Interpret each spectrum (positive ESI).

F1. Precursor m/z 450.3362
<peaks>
(191.1413, 1)
(352.2240, 1)
(368.2584, 14) (C24H34NO2+ loss of C6H10)
(369.2605, 3)
(450.3358, 100) (precursor)
</peaks>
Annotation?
Ion formula probably C30H44NO2+. RT 9.4 min.

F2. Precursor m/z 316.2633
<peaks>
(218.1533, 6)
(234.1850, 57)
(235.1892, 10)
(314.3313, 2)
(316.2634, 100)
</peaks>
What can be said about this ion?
Formula candidates: C21H34NO+ (38% of fragment height). If C21H34NO+: fragments: 234.1850 C15H24NO+, 218.1533 C14H20NO+. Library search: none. RT 9.4 min.

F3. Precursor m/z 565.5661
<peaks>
(235.1345, 5)
(237.1227, 6)
(251.0477, 4)
(263.1288, 4)
(281.2956, 13) (C18H37N2+)
(282.2791, 100) (C18H36NO+)
(283.2832, 12)
(299.3060, 16) (C18H39N2O+)
(300.3094, 7)
(309.3263, 10) (C20H41N2+)
(310.3108, 91) (C20H40NO+)
(311.3159, 24)
(327.3343, 11)
(328.3352, 4)
(341.1898, 5)
(356.1136, 4)
(563.3726, 5)
</peaks>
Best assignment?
[M+H]+ of C36H72N2O2; probably N-[2-(hexadecanoylamino)ethyl]octadecanamide, CCCCCCCCCCCCCCCCCC(=O)NCCNC(=O)CCCCCCCCCCCCCCC or a near isomer. RT 9.5 min.
Possible structures for C36H72N2O2 [M+H]+ (probability): N-[2-(hexadecanoylamino)ethyl]octadecanamide, CCCCCCCCCCCCCCCCCC(=O)NCCNC(=O)CCCCCCCCCCCCCCC 0.71; none of these 0.29

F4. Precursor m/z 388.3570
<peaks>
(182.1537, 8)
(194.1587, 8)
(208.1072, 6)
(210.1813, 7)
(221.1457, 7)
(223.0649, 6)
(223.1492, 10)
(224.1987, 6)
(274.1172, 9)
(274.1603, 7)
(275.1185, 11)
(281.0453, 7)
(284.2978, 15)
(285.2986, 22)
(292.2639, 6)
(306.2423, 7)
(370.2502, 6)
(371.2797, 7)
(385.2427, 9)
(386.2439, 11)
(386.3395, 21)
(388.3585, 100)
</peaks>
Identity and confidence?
Composition C26H46NO+; not identified further. A better scan would help confirm this. RT 9.5 min.

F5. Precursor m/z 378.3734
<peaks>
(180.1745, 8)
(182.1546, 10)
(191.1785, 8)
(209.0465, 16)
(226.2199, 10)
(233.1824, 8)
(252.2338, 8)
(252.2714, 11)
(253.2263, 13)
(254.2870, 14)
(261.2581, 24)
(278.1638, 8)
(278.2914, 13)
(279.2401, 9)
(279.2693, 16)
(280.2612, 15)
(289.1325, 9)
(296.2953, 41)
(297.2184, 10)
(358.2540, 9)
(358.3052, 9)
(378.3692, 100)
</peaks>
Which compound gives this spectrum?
Formula candidates: C25H48NO+ (34% of fragment height). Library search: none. RT 9.5 min.

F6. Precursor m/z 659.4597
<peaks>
(195.1039, 5) (C14H13N+•)
(275.1256, 3) (C14H20NaO4+)
(279.1533, 4)
(306.1978, 4) (C22H26O+•)
(333.1475, 3) (C22H21O3+)
(334.1187, 5)
(335.2165, 6) (C15H31N2O6+)
(381.2910, 4)
(417.2675, 3)
(418.2690, 5)
(443.3253, 3)
(465.3383, 9)
(466.3395, 5)
(488.3177, 3)
(547.3336, 28) (C28H48N2NaO7+)
(548.3394, 4)
(577.4609, 11)
(578.4481, 5)
(599.4396, 26) (C34H60N2NaO5+ loss of C2H4O2)
(600.4468, 7)
(656.4485, 3)
(659.4600, 100) (precursor)
</peaks>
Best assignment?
Likely formula C36H64N2O7 ([M+Na]+, ion C36H64N2NaO7+). Likely class: Carboxylic acids and derivatives. A better scan would help confirm this. RT 9.5 min.

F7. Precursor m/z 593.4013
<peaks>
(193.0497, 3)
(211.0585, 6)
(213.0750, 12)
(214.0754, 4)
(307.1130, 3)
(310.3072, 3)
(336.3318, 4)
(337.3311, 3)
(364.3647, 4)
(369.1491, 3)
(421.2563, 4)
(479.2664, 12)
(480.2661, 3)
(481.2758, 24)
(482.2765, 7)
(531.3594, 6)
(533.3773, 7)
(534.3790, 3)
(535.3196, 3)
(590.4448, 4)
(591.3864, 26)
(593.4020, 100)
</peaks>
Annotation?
Likely formula C32H58O8 ([M+Na]+, ion C32H58NaO8+). RT 9.6 min.

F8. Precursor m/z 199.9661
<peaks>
(165.9779, 13) (C7H4NS2+ loss of H2S)
(166.9854, 100) (C7H5NS2+•)
(167.0239, 9)
(167.9772, 21)
(168.0701, 8)
(168.9865, 6)
(169.0869, 4)
(199.9679, 49)
</peaks>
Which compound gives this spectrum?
Likely formula C7H5NS3 ([M+H]+, ion C7H6NS3+). A better scan would help confirm this. RT 9.6 min.
Possible structures for C7H5NS3 [M+H]+ (probability): 2-(disulfanyl)-1,3-benzothiazole, SSc1nc2ccccc2s1 0.21; none of these 0.79

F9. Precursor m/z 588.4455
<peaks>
(177.0519, 4)
(185.0820, 3)
(193.0501, 17) (C10H9O4+)
(195.0667, 21)
(211.0602, 20) (C10H11O5+)
(213.0750, 100) (C10H13O5+)
(214.0777, 14)
(229.0664, 4)
(269.1411, 5)
(270.1385, 4)
(285.1374, 4)
(367.1320, 3)
(476.3066, 4)
(479.2658, 9)
(531.3685, 4)
(586.3873, 8)
</peaks>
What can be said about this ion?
Ion formula probably C32H62NO8+. Another ion of the same compound would help confirm this. RT 9.6 min.

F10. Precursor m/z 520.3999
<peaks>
(190.1233, 3)
(191.1102, 12)
(208.1378, 4)
(209.1183, 7)
(232.1357, 11)
(237.1107, 4)
(250.1436, 100) (C14H20NO3+)
(251.1494, 11)
(278.1386, 24) (C15H20NO4+)
(296.1487, 17) (C15H22NO5+)
(297.1559, 3)
(408.2728, 18) (C23H38NO5+)
(409.2730, 7)
(520.3970, 30) (precursor)
</peaks>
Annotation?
Ion formula probably C31H54NO5+. A better scan would help confirm this. RT 9.6 min.

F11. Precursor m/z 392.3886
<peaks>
(184.1701, 2) (C11H22NO+)
(191.1787, 1) (C14H23+)
(195.1712, 2)
(196.1733, 2)
(198.1801, 2)
(210.1877, 2)
(212.1999, 5) (C13H26NO+)
(226.2132, 2)
(240.2377, 2)
(251.2345, 2)
(252.2324, 2) (C16H30NO+)
(254.2471, 3) (C16H32NO+)
(268.2654, 3)
(275.2717, 7)
(276.2866, 2)
(293.2826, 8) (C20H37O+ loss of C6H13N)
(294.2847, 3)
(308.2975, 3)
(309.3003, 2)
(310.3111, 20) (C20H40NO+ loss of C6H10)
(311.3147, 2)
(392.3896, 100) (precursor)
</peaks>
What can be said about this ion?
Likely formula C26H49NO ([M+H]+, ion C26H50NO+). A better scan would help confirm this. RT 9.7 min.
Possible structures for C26H49NO [M+H]+ (probability): N-octyloctadeca-9,12-dienamide, CCCCCC=CCC=CCCCCCCCC(=O)NCCCCCCCC 0.13; none of these 0.87

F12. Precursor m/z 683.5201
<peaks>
(216.1391, 9) (C14H18NO+)
(234.1491, 9) (C14H20NO2+)
(244.1338, 13) (C15H18NO2+)
(251.0940, 7)
(262.1429, 20) (C15H20NO3+)
(263.1480, 4)
(272.1273, 4) (C16H18NO3+)
(280.1526, 12)
(288.1268, 3)
(290.1387, 25) (C16H20NO4+)
(306.1341, 6) (C16H20NO5+)
(308.1490, 100) (C16H22NO5+)
(309.1532, 11)
(318.2226, 9) (C23H28N+)
(326.1611, 5) (C16H24NO6+)
</peaks>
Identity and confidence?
Ion formula probably C38H71N2O8+. RT 9.7 min.

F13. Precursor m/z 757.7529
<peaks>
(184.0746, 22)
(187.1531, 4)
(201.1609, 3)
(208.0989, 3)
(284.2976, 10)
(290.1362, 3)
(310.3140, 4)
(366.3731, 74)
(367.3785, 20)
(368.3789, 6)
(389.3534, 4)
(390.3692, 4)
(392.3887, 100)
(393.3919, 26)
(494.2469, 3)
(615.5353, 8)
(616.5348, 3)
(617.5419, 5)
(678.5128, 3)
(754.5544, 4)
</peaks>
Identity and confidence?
Formula candidates: C50H97N2O2+ (42% of fragment height). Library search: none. RT 9.8 min.

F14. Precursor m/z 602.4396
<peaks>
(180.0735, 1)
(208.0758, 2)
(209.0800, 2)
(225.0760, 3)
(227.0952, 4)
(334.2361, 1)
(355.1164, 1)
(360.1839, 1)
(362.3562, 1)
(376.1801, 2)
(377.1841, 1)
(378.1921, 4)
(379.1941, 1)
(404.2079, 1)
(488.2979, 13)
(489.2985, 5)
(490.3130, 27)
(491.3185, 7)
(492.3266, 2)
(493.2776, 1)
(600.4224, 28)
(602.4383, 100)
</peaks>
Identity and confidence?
Ion formula probably C34H61NNaO6+. A better scan would help confirm this. RT 9.8 min.

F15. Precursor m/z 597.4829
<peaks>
(190.1227, 15) (C12H16NO+)
(192.1393, 20)
(193.0862, 4)
(216.1017, 5) (C13H14NO2+)
(218.1169, 6) (C13H16NO2+)
(220.0974, 18) (C12H14NO3+)
(234.1102, 3)
(236.1289, 14) (C13H18NO3+)
(237.1362, 5)
(238.1069, 5) (C12H16NO4+)
(262.1075, 29) (C14H16NO4+)
(263.1124, 8)
(264.1233, 100) (C14H18NO4+)
(265.1258, 8)
(280.1171, 4)
(282.1329, 24) (C14H20NO5+)
(488.2967, 19)
</peaks>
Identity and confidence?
Ion formula probably C34H65N2O6+. Another ion of the same compound would help confirm this. RT 9.8 min.

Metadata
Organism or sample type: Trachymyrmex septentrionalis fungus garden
Instrument: maXis
Method: C18 reversed phase, ESI, maXis Q-TOF
Material: fungus garden
Extract: dichloromethane/methanol
Dataset: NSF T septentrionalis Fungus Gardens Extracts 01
